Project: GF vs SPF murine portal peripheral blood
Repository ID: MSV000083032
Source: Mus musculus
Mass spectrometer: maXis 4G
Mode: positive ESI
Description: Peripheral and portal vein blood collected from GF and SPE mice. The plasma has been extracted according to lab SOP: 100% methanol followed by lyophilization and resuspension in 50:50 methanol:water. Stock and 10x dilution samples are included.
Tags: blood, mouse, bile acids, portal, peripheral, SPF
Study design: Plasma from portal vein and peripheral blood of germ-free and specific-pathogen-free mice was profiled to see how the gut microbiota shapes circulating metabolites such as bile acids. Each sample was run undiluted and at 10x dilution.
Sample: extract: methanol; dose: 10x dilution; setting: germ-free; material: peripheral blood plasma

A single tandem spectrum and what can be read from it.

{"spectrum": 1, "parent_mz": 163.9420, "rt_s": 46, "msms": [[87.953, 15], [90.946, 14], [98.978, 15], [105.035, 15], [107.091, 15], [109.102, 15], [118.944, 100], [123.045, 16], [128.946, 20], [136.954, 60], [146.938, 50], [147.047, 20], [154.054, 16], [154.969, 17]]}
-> Reads as inorganic or metal-containing ion.
